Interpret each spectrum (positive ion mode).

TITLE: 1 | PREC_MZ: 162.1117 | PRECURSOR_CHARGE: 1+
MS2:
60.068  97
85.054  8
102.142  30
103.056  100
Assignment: Tentative composition C7H16NO3+. This scan alone may not settle the call. Much of the strong signal is not assigned to this ion. Elutes at 1.9 min.

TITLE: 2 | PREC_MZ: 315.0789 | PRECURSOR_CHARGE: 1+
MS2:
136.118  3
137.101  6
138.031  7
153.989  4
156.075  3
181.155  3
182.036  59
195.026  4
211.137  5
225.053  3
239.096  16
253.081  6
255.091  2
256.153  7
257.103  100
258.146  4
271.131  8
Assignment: Tentative composition C10H16N2NaO8+. This scan alone may not settle the call. Much of the strong signal is not assigned to this ion. Elutes at 1.9 min.

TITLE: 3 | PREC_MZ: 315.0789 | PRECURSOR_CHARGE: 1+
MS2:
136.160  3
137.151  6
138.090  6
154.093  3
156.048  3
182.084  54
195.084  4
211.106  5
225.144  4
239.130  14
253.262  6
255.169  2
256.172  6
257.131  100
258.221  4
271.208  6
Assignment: Tentative composition C10H16N2NaO8+. This scan alone may not settle the call. Much of the strong signal is not assigned to this ion. Elutes at 1.9 min.

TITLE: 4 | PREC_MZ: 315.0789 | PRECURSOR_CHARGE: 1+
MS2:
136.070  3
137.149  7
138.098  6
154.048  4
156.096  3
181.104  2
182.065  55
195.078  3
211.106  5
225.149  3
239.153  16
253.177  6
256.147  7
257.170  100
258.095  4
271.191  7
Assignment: Tentative composition C10H16N2NaO8+. This scan alone may not settle the call. Much of the strong signal is not assigned to this ion. Elutes at 1.9 min.

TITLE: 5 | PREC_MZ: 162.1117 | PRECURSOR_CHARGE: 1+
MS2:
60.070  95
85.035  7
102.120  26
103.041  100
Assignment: Tentative composition C7H16NO3+. This scan alone may not settle the call. Much of the strong signal is not assigned to this ion. Elutes at 1.9 min.

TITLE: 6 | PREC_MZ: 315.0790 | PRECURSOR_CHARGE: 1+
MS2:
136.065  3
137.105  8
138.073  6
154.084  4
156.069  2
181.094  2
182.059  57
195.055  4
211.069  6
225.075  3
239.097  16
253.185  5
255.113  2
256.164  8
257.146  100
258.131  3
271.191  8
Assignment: Tentative composition C10H16N2NaO8+. This scan alone may not settle the call. Much of the strong signal is not assigned to this ion. Elutes at 2.0 min.

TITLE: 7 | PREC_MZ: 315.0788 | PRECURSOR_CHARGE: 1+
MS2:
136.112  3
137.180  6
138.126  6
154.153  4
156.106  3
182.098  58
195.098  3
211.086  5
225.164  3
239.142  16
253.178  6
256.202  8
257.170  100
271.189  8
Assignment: Composition C10H16N2NaO8+; not identified further. This scan alone may not settle the call. Much of the strong signal is not assigned to this ion. Elutes at 2.0 min.

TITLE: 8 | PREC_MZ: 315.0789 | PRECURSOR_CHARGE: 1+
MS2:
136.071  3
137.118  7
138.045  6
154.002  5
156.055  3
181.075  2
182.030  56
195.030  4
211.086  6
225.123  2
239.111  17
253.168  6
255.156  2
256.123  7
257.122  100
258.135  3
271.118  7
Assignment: Composition C10H16N2NaO8+; not identified further. This scan alone may not settle the call. Much of the strong signal is not assigned to this ion. Elutes at 2.0 min.

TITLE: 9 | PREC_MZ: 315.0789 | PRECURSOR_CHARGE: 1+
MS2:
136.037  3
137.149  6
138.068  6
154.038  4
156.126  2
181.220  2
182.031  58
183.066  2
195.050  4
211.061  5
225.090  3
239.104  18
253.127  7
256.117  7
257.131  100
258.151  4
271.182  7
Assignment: Tentative composition C10H16N2NaO8+. This scan alone may not settle the call. Much of the strong signal is not assigned to this ion. Elutes at 2.0 min.

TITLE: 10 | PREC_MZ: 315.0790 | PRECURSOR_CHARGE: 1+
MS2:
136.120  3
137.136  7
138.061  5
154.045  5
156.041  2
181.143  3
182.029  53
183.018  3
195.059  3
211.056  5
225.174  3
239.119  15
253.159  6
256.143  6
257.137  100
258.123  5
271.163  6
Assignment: Tentative composition C10H16N2NaO8+. This scan alone may not settle the call. Much of the strong signal is not assigned to this ion. Elutes at 2.0 min.

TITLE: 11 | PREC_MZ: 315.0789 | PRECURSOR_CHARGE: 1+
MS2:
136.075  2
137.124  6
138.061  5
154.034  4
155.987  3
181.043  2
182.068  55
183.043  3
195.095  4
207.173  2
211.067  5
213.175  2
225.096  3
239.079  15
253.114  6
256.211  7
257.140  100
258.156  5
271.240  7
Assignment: Tentative composition C10H16N2NaO8+. This scan alone may not settle the call. Much of the strong signal is not assigned to this ion. Elutes at 2.0 min.

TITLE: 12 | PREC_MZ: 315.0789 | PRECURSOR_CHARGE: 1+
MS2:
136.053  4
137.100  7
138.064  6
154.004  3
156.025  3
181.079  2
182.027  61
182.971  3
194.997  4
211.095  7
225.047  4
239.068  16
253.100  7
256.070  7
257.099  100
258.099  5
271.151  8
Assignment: Tentative composition C10H16N2NaO8+. This scan alone may not settle the call. Much of the strong signal is not assigned to this ion. Elutes at 2.0 min.

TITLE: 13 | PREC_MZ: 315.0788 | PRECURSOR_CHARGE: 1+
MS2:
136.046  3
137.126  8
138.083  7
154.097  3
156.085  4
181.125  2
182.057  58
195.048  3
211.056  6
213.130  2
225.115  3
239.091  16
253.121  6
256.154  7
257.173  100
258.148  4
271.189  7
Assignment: Tentative composition C10H16N2NaO8+. This scan alone may not settle the call. Much of the strong signal is not assigned to this ion. Elutes at 2.1 min.

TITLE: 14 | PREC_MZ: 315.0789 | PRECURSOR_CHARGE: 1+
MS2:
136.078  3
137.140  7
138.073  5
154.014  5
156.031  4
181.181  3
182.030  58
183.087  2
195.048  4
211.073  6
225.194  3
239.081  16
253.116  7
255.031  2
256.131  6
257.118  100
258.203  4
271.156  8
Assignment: Tentative composition C10H16N2NaO8+. This scan alone may not settle the call. Much of the strong signal is not assigned to this ion. Elutes at 2.1 min.

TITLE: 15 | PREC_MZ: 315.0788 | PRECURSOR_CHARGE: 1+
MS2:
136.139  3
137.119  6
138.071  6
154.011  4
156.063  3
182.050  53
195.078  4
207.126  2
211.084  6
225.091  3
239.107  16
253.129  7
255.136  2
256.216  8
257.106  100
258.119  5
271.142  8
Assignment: Tentative composition C10H16N2NaO8+. This scan alone may not settle the call. Much of the strong signal is not assigned to this ion. Elutes at 2.1 min.

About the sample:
Organism or sample type: Homo sapiens
MS platform: LTQ Orbitrap Velos (Thermo Scientific)
Material: maternal plasma
Project: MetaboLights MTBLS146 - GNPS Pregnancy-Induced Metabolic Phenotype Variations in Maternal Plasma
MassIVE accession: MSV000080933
